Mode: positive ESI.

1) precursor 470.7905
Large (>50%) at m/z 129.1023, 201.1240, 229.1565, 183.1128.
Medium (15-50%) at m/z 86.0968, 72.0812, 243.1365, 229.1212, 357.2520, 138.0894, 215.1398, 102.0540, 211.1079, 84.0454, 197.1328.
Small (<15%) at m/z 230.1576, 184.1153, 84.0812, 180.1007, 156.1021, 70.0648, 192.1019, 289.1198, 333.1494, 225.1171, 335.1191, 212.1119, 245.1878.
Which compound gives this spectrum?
Fragments with one fitting formula: 156.1021 C8H14NO2+, 129.1023 C6H13N2O+, 86.0968 C5H12N+, 84.0812 C5H10N+, 72.0812 C4H10N+, 70.0648 C4H8N+. RT = 225 s

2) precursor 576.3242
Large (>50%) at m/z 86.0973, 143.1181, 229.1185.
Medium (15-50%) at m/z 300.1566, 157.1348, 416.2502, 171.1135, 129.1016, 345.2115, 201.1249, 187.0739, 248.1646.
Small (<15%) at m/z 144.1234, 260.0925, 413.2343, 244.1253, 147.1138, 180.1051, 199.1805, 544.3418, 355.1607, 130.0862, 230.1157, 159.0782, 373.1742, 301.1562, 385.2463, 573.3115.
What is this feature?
Fragments with one fitting formula: 171.1135 C8H15N2O2+, 143.1181 C7H15N2O+, 130.0862 C6H12NO2+. RT = 250 s

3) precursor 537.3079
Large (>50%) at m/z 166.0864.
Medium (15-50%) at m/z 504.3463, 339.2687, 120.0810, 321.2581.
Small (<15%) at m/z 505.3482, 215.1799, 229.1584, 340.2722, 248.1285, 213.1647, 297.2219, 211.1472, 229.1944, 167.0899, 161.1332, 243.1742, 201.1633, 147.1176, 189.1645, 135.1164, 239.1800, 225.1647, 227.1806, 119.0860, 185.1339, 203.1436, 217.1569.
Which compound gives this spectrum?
Fragments with one fitting formula: 161.1332 C12H17+, 120.0810 C8H10N+. RT = 386 s

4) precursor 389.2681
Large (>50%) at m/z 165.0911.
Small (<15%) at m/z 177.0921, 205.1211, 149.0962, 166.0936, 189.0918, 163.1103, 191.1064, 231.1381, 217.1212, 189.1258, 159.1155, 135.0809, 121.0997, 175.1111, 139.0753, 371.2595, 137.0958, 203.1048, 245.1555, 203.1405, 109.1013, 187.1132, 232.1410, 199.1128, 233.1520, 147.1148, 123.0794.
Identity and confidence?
C24H37O4+; most likely C24H36O4 as [M+H]+. No structure assigned. RT = 406 s.
Peak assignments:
- 109.1013: C8H13+
- 135.0809: C9H11O+
- 137.0958: C9H13O+
- 139.0753: C8H11O2+
- 149.0962: C10H13O+
- 165.0911: C10H13O2+
- 175.1111: C12H15O+
- 177.0921: C11H13O2+
- 189.0918: C12H13O2+
- 191.1064: C12H15O2+
- 231.1381: C15H19O2+
- 371.2595: C24H35O3+ (H2O lost)
Chance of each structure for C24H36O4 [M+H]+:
- CC(=CCCC(C)CCCC1(C)CCc2c(C)c(O)c(C)c(C)c2O1)C(=O)O (in silico) 15%
- CCCCCCCC=CC1(C)CCc2c(C)c(OCC(=O)O)c(C)c(C)c2O1 9%
- something else 76%

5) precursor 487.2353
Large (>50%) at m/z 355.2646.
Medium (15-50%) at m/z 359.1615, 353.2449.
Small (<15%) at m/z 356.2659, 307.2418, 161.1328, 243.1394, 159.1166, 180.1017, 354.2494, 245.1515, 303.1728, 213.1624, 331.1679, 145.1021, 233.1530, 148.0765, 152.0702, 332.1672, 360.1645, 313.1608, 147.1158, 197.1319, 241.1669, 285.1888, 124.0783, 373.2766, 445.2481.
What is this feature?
Fragments with one fitting formula: 161.1328 C12H17+, 159.1166 C12H15+. RT = 279 s

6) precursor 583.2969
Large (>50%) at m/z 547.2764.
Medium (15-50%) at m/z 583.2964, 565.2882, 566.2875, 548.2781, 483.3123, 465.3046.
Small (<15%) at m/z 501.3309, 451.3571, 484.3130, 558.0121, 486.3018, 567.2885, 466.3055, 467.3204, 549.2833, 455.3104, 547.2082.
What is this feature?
Neutral losses: H2O to 565.2882, 2 H2O to 547.2764. RT = 402 s

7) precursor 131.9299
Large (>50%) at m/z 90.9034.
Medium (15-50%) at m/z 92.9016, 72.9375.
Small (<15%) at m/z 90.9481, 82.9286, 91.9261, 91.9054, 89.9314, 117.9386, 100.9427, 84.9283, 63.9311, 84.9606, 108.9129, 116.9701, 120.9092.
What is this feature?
Reads as inorganic or metal-containing ion. RT = 736 s

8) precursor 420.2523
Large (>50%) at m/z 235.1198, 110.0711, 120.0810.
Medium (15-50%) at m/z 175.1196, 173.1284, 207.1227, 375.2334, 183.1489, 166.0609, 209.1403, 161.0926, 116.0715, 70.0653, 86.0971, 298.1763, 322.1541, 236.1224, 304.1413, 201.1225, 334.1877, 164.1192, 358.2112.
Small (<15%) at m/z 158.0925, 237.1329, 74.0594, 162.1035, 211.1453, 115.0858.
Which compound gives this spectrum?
Fragments with one fitting formula: 173.1284 C8H17N2O2+, 166.0609 C7H8N3O2+, 161.0926 C6H13N2O3+, 158.0925 C6H12N3O2+, 120.0810 C8H10N+, 110.0711 C5H8N3+, 70.0653 C4H8N+. RT = 218 s

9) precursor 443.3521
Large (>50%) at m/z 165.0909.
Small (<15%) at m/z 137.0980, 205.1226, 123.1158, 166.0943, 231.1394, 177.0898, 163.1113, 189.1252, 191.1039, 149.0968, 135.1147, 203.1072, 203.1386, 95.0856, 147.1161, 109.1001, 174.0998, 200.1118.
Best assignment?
C29H47O3+; most likely C29H46O3 as [M+H]+. No structure assigned. Class: Prenol lipids. RT = 412 s.
Peak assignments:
- 95.0856: C7H11+
- 147.1161: C11H15+
- 149.0968: C10H13O+
- 163.1113: C11H15O+
- 165.0909: C10H13O2+
- 203.1072: C13H15O2+
- 205.1226: C13H17O2+
Chance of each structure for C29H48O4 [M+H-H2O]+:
- 13'-carboxy-alpha-tocopherol, Cc1c(C)c2c(c(C)c1O)CCC(C)(CCCC(C)CCCC(C)CCCC(C)C(=O)O)O2 13%
- something else 87%

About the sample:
Source: Acinonyx jubatus
Instrument: maXis
Preparation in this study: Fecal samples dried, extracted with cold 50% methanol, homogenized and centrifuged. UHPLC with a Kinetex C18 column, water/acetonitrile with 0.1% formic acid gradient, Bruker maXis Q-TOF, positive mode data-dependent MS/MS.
Treatment: diet transition phase 2
Extract: 50% methanol
Method: C18 UHPLC, maXis Q-TOF, positive mode
Material: feces
Dataset: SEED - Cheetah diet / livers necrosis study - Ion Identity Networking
